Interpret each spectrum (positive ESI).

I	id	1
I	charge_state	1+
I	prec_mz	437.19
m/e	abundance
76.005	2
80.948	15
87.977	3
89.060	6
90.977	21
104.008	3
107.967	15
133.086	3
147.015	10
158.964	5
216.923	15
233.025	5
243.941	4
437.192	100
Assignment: Low-mass fragments fit 133.086 C6H13O3+, 89.060 C4H9O2+. Possible markers: 89.060 (polyethylene glycol unit). No formula scored well. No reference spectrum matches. Observed at 12.3 min.

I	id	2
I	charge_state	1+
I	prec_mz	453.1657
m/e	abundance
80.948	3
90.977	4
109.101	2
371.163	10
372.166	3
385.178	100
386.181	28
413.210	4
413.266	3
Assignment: No formula scored well. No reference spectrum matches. Observed at 12.1 min.

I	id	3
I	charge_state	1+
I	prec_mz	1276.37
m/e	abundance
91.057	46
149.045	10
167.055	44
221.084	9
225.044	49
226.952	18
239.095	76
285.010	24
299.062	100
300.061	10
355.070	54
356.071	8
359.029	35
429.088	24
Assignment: Likely siloxane background ion. (p = 0.95). Observed at 12.3 min.

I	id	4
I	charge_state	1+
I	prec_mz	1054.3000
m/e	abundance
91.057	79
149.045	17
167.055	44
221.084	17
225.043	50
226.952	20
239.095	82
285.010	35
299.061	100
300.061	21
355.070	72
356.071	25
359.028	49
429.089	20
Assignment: Likely siloxane background ion. (p = 0.95). Observed at 12.3 min.

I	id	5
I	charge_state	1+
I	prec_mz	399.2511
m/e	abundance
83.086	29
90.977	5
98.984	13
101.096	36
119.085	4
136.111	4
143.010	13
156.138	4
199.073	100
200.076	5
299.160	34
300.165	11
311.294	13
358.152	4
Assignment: Low-mass fragments fit 101.096 C6H13O+, 83.086 C6H11+. No formula scored well. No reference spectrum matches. Observed at 12.2 min.

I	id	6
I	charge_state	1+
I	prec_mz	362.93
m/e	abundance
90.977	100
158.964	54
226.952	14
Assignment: Probably not a sample metabolite as such: salt cluster ion, C2H9O10SNa6+. (p = 0.97). Observed at 12.4 min.

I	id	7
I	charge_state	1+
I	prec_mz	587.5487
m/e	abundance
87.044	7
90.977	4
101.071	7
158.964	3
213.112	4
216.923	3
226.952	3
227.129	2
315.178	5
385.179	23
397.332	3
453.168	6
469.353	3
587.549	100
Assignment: Likely inorganic or metal-containing ion. This scan alone may not settle the call. (p = 0.77). Observed at 12.1 min.

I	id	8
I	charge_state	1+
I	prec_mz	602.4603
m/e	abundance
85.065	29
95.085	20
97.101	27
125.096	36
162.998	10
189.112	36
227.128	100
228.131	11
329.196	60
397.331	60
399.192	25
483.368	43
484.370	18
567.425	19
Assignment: Low-mass fragments fit 125.096 C8H13O+, 97.101 C7H13+, 95.085 C7H11+, 85.065 C5H9O+. No formula scored well. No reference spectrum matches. Observed at 12.3 min.

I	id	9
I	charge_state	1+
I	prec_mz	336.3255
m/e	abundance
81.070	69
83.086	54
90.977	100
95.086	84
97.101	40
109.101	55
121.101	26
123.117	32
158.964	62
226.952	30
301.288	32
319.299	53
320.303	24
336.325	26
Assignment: Low-mass fragments fit 123.117 C9H15+, 121.101 C9H13+, 109.101 C8H13+, 97.101 C7H13+, 95.086 C7H11+, 83.086 C6H11+, 81.070 C6H9+. No formula scored well. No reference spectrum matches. Observed at 12.3 min.

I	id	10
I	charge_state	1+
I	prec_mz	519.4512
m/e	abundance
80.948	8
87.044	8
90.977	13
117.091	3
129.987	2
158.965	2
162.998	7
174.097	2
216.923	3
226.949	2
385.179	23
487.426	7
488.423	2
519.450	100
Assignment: Low-mass fragments fit 117.091 C6H13O2+, 87.044 C4H7O2+. No formula scored well. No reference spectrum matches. Observed at 12.0 min.

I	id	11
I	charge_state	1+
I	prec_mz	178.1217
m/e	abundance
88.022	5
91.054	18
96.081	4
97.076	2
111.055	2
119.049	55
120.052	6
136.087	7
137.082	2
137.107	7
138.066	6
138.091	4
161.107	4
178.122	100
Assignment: Low-mass fragments fit 138.091 C8H12NO+, 137.107 C8H13N2+, 136.087 C7H10N3+, 96.081 C6H10N+, 91.054 C7H7+. Possible markers: 91.054 (benzyl or tropylium). No formula scored well. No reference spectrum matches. Observed at 12.3 min.

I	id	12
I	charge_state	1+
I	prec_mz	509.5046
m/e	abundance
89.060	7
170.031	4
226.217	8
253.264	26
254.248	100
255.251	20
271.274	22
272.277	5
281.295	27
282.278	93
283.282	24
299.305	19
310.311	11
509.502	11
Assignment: Low-mass fragments fit 89.060 C4H9O2+. No formula scored well. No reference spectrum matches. Observed at 12.1 min.

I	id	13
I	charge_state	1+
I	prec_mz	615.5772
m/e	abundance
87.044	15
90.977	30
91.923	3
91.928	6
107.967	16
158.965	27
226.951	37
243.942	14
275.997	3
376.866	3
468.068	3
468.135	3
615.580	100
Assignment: Likely inorganic or metal-containing ion. (p = 0.80). Observed at 12.3 min.

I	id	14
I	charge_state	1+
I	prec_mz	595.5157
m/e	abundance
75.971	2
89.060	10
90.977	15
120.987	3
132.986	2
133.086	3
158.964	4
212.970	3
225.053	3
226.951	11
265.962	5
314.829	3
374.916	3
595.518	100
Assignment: Likely inorganic or metal-containing ion. (p = 0.65). Observed at 12.4 min.

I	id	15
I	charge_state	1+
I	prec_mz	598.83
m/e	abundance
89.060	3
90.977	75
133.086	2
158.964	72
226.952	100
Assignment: Likely inorganic or metal-containing ion. (p = 0.80). Observed at 12.2 min.

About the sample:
Source given for the study: environmental samples
Mass spectrometer: Q Exactive
Preparation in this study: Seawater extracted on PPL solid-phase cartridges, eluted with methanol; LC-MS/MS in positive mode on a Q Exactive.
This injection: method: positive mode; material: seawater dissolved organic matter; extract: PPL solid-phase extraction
Study: Marine DOM Hawaii K-Bay Survey
